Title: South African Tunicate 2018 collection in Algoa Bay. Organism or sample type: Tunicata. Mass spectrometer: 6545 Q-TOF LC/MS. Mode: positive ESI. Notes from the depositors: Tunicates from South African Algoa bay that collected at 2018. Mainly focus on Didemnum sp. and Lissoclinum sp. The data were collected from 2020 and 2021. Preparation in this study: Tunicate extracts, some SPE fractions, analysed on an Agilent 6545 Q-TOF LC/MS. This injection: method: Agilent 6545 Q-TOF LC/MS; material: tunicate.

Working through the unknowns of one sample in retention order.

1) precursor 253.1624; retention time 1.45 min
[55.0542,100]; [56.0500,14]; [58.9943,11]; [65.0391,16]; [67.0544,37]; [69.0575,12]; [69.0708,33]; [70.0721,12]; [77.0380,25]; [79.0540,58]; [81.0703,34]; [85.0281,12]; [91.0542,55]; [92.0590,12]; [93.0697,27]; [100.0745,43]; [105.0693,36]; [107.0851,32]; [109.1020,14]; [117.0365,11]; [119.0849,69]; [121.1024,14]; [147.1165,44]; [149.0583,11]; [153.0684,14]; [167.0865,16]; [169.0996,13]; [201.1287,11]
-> Ion formula C15H25OS+; adduct and structure open. A better scan would help confirm this. (p = 0.92).
Peaks: 55.0542 C4H7+ | 58.9943 C2H3S+ | 65.0391 C5H5+ | 67.0544 C5H7+ | 69.0708 C5H9+ | 77.0380 C6H5+ | 79.0540 C6H7+ | 81.0703 C6H9+ | 91.0542 C7H7+ | 93.0697 C7H9+ | 105.0693 C8H9+ | 107.0851 C8H11+ | 109.1020 C8H13+ | 117.0365 C5H9OS+ | 119.0849 C9H11+ | 147.1165 C11H15+

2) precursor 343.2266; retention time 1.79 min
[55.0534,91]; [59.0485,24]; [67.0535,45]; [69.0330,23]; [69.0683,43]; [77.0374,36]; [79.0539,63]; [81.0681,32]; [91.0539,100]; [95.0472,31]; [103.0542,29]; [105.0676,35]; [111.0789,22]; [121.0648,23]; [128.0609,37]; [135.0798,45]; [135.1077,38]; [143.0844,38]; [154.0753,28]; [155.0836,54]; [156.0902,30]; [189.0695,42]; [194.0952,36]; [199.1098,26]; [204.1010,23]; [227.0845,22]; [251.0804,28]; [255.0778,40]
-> Ion formula C22H31O3+; adduct and structure open. Much of the strong signal is not assigned to this ion.

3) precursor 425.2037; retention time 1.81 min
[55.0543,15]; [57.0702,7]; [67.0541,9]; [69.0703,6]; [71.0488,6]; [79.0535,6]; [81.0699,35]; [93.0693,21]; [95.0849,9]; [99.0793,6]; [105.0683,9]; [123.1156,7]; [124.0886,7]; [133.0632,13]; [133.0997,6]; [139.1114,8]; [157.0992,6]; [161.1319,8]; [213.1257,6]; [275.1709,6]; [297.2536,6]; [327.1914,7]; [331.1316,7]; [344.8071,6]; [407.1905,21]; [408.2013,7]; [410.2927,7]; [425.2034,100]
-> Candidate ion formulas, none certain: C19H29N4O7+, score 0.25. Fragments with one fitting formula: 161.1319 C12H17+, 95.0849 C7H11+, 93.0693 C7H9+, 81.0699 C6H9+, 79.0535 C6H7+, 69.0703 C5H9+, 67.0541 C5H7+, 57.0702 C4H9+, 55.0543 C4H7+.

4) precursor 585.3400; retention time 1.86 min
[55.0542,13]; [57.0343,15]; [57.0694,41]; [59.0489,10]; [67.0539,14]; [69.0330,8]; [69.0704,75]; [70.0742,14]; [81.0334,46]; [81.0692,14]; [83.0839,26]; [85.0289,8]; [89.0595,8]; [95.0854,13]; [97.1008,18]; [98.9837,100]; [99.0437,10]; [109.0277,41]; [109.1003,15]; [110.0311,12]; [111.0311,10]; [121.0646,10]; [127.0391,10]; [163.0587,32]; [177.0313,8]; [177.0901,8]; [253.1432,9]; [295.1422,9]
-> Candidate ion formulas, none certain: C27H54O11P+, score 0.27; C32H50NaO8+, score 0.14. Fragments with one fitting formula: 127.0391 C6H7O3+, 109.1003 C8H13+, 97.1008 C7H13+, 95.0854 C7H11+, 89.0595 C4H9O2+, 85.0289 C4H5O2+, 81.0692 C6H9+, 69.0704 C5H9+, 67.0539 C5H7+, 59.0489 C3H7O+, 57.0694 C4H9+, 57.0343 C3H5O+, 55.0542 C4H7+.

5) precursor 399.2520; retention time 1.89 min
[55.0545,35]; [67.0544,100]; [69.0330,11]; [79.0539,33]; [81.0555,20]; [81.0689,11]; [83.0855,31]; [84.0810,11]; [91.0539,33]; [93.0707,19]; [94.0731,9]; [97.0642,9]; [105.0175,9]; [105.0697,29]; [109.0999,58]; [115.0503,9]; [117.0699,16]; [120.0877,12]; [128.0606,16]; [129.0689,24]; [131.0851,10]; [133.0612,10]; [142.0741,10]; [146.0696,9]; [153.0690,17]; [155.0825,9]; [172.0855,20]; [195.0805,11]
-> Fragments with one fitting formula: 131.0851 C10H11+, 129.0689 C10H9+, 117.0699 C9H9+, 115.0503 C4H7N2O2+, 105.0697 C8H9+, 105.0175 C3H5O4+, 93.0707 C7H9+, 91.0539 C7H7+, 84.0810 C5H10N+, 83.0855 C6H11+, 81.0689 C6H9+, 79.0539 C6H7+, 67.0544 C5H7+, 55.0545 C4H7+. Often a marker: 91.0539 (benzyl or tropylium); isomers are possible.

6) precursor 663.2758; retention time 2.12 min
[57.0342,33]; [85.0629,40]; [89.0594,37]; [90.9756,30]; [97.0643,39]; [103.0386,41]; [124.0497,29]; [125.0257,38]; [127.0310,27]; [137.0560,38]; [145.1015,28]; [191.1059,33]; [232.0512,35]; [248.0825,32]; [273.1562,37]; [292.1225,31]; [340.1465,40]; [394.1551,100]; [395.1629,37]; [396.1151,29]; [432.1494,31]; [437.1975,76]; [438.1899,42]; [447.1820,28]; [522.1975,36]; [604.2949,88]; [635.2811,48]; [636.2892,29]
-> Mass differences fit CO to 635.2811. Fragments with one fitting formula: 145.1015 C11H13+, 124.0497 C5H6N3O+, 103.0386 C4H7O3+, 89.0594 C4H9O2+, 57.0342 C3H5O+. Often a marker: 89.0594 (polyethylene glycol unit); isomers are possible.

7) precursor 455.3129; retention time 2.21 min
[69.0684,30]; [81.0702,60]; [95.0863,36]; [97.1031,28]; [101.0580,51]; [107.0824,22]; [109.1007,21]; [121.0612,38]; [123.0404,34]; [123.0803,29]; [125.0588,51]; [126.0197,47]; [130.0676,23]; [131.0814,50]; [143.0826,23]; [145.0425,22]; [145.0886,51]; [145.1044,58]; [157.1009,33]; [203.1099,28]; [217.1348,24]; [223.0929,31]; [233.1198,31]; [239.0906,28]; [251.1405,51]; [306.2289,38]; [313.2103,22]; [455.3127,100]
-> Ion formula probably C27H44NaO4+. Another ion of the same compound would help confirm this.

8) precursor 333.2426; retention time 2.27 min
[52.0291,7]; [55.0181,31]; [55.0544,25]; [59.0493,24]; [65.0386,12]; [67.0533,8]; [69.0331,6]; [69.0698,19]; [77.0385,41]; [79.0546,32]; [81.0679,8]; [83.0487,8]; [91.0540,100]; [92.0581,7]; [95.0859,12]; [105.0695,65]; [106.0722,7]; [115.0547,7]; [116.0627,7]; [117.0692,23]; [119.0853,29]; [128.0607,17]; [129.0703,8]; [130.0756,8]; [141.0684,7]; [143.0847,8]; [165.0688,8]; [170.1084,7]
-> Likely formula C21H32O3 ([M+H]+, ion C21H33O3+). (p = 0.72).
Peaks: 55.0181 C3H3O+ | 55.0544 C4H7+ | 59.0493 C3H7O+ | 65.0386 C5H5+ | 67.0533 C5H7+ | 69.0331 C4H5O+ | 69.0698 C5H9+ | 77.0385 C6H5+ | 79.0546 C6H7+ | 83.0487 C5H7O+ | 91.0540 C7H7+ | 95.0859 C7H11+ | 105.0695 C8H9+ | 115.0547 C9H7+ | 117.0692 C9H9+ | 119.0853 C9H11+ | 129.0703 C10H9+ | 143.0847 C11H11+ | 165.0688 C13H9+

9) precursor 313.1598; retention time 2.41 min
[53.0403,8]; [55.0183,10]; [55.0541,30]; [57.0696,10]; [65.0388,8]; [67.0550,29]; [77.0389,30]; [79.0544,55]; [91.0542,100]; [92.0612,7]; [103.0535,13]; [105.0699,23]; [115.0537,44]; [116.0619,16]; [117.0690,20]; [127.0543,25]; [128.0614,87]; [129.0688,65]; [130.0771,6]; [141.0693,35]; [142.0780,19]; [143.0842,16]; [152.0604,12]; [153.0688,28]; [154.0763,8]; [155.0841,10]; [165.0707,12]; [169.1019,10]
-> Ion formula probably C23H21O+. The call may need more than this one scan. (p = 0.65).
Peaks: 55.0183 C3H3O+ | 55.0541 C4H7+ | 57.0696 C4H9+ | 65.0388 C5H5+ | 67.0550 C5H7+ | 77.0389 C6H5+ | 79.0544 C6H7+ | 91.0542 C7H7+ | 103.0535 C8H7+ | 105.0699 C8H9+ | 115.0537 C9H7+ | 116.0619 C9H8+• | 117.0690 C9H9+ | 127.0543 C10H7+ | 128.0614 C10H8+• | 129.0688 C10H9+ | 141.0693 C11H9+ | 142.0780 C11H10+• | 153.0688 C12H9+ | 165.0707 C13H9+ | 169.1019 C13H13+
Structure candidates for C23H20O [M+H]+, most likely first: 1,3,5-triphenylpent-4-en-1-one, O=C(CC(C=Cc1ccccc1)c1ccccc1)c1ccccc1 (0.11) | something else (0.89)

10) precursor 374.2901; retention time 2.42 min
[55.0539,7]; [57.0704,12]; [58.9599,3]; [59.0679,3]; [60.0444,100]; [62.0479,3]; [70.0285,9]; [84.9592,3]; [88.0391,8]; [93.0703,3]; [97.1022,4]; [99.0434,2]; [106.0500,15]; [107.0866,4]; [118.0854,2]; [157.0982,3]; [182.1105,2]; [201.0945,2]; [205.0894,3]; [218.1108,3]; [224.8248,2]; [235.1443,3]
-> Likely formula C20H39NO5 ([M+H]+, ion C20H40NO5+). Likely class: Carboxylic acids and derivatives. (p = 0.78).
Peaks: 55.0539 C4H7+ | 57.0704 C4H9+ | 60.0444 C2H6NO+ | 70.0285 C3H4NO+ | 88.0391 C3H6NO2+ | 106.0500 C3H8NO3+
Structure candidates for C20H39NO5 [M+H]+, most likely first: CCCCCCCCCCCCCCC(O)CC(=O)NC(CO)C(=O)O (in silico) (0.11) | something else (0.89)

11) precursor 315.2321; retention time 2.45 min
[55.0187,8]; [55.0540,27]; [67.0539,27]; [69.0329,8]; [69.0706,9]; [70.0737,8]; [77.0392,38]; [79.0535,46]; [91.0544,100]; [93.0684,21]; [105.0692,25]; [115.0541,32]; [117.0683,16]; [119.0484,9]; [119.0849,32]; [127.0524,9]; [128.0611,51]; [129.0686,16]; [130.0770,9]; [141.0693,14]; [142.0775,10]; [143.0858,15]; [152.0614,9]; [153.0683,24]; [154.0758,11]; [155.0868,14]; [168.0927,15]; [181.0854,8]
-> Ion formula C21H31O2+; adduct and structure open. (p = 0.99).
Peaks: 55.0187 C3H3O+ | 55.0540 C4H7+ | 67.0539 C5H7+ | 69.0329 C4H5O+ | 69.0706 C5H9+ | 77.0392 C6H5+ | 79.0535 C6H7+ | 91.0544 C7H7+ | 105.0692 C8H9+ | 115.0541 C9H7+ | 119.0484 C8H7O+ | 119.0849 C9H11+ | 128.0611 C10H8+• | 141.0693 C11H9+ | 143.0858 C11H11+ | 168.0927 C13H12+•

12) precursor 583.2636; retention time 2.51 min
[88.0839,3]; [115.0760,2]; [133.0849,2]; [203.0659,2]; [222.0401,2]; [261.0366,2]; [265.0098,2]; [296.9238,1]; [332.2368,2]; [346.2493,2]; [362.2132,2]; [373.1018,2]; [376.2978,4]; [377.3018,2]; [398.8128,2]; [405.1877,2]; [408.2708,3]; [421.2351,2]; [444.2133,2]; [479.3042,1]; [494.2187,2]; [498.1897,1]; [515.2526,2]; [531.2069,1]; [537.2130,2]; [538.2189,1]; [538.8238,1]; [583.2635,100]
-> Fragments with one fitting formula: 115.0760 C6H11O2+.

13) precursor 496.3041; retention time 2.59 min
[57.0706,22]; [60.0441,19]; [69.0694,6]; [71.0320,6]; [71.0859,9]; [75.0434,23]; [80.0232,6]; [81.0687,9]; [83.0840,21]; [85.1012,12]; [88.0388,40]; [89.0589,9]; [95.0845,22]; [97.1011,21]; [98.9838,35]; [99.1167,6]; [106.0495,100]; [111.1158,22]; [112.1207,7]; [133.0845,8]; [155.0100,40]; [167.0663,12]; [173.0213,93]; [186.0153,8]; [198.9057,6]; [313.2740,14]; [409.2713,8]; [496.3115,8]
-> A weak lead: LPS O-17:1, C23H46NO8P, [M+H]+. (p = 0.81).
Peaks: 57.0706 C4H9+ | 60.0441 C2H6NO+ | 69.0694 C5H9+ | 71.0859 C5H11+ | 75.0434 C3H7O2+ | 85.1012 C6H13+ | 88.0388 C3H6NO2+ | 89.0589 C4H9O2+ | 95.0845 C7H11+ | 97.1011 C7H13+ | 98.9838 H4O4P+ | 99.1167 C7H15+ | 106.0495 C3H8NO3+ | 111.1158 C8H15+ | 155.0100 C3H8O5P+ | 173.0213 C3H10O6P+ | 186.0153 C3H9NO6P+ | 313.2740 C19H37O3+ | 409.2713 C20H42O6P+ loss of C3H5NO2

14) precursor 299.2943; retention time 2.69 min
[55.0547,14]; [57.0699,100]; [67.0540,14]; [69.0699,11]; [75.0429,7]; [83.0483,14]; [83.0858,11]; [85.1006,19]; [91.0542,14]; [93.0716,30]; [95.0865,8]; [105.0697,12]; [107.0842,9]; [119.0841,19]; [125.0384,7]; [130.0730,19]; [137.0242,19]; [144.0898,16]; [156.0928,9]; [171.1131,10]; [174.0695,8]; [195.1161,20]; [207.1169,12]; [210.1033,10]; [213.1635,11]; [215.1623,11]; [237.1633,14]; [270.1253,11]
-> Ion formula C19H39O2+; adduct and structure open.

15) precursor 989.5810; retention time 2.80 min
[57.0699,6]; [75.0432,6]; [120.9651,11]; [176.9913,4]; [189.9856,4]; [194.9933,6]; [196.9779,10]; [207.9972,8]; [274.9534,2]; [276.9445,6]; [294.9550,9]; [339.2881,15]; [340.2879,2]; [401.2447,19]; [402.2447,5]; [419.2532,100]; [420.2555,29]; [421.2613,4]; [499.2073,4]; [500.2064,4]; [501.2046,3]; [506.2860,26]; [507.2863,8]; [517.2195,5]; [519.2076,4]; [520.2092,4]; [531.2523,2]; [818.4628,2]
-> A weak lead: LPS O-16:0, C22H46NO8P, [2M+Na]+. Another ion of the same compound would help confirm this. (p = 0.51).
Peaks: 57.0699 C4H9+ | 75.0432 C3H7O2+ | 207.9972 C3H8NNaO6P+

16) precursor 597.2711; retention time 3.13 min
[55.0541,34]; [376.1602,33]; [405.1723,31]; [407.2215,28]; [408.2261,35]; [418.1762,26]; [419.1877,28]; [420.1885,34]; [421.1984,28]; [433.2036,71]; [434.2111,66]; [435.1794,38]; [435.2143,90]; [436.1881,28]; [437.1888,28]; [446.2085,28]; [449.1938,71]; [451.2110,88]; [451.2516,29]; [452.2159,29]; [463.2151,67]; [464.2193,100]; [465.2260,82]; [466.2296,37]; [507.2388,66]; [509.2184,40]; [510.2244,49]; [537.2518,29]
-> Mass differences fit C2H4O2 to 537.2518, C6H10O4 to 451.2110. Fragments with one fitting formula: 55.0541 C4H7+.

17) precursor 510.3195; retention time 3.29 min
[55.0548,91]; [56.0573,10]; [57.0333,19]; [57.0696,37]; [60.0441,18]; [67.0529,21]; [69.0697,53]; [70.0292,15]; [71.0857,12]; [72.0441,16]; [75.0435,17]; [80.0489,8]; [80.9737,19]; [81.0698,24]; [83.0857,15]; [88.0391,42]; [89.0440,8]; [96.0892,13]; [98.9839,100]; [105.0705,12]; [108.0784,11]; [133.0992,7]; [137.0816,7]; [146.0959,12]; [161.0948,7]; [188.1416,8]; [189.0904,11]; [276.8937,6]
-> A weak lead: LPS O-18:1, C24H48NO8P, [M+H]+. A better scan would help confirm this. (p = 0.50).
Peaks: 55.0548 C4H7+ | 57.0333 C3H5O+ | 57.0696 C4H9+ | 60.0441 C2H6NO+ | 69.0697 C5H9+ | 70.0292 C3H4NO+ | 71.0857 C5H11+ | 72.0441 C3H6NO+ | 75.0435 C3H7O2+ | 80.0489 C5H6N+ | 80.9737 H2O3P+ | 81.0698 C6H9+ | 83.0857 C6H11+ | 88.0391 C3H6NO2+ | 98.9839 H4O4P+ | 105.0705 C8H9+ | 137.0816 C5H13O4+ | 146.0959 C10H12N+ | 189.0904 C12H13O2+

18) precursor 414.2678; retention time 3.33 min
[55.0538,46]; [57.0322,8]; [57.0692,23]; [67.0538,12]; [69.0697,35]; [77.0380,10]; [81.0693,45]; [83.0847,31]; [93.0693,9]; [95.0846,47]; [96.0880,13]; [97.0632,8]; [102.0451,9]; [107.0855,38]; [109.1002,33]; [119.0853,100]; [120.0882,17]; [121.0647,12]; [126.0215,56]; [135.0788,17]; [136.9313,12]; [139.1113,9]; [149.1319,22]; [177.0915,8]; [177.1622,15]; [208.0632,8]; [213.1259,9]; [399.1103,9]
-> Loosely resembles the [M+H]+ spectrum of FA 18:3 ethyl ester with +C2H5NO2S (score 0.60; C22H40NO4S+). Fragments with one fitting formula: 149.1319 C11H17+, 119.0853 C9H11+, 107.0855 C8H11+, 95.0846 C7H11+, 93.0693 C7H9+, 83.0847 C6H11+, 81.0693 C6H9+, 77.0380 C6H5+, 69.0697 C5H9+, 67.0538 C5H7+, 57.0692 C4H9+, 55.0538 C4H7+.

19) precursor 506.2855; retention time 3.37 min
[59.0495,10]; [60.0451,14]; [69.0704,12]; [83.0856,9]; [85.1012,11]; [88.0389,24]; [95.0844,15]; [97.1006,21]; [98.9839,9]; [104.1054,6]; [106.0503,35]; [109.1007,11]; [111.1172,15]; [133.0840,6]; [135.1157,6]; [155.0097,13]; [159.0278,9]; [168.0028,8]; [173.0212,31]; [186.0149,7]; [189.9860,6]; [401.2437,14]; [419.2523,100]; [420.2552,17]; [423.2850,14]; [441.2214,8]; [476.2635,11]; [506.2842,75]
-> Candidate ion formulas, none certain: C22H46NNaO8P+, score 0.21. Fragments with one fitting formula: 111.1172 C8H15+, 109.1007 C8H13+, 106.0503 C3H8NO3+, 97.1006 C7H13+, 88.0389 C3H6NO2+, 85.1012 C6H13+, 83.0856 C6H11+, 69.0704 C5H9+, 60.0451 C2H6NO+, 59.0495 C3H7O+.
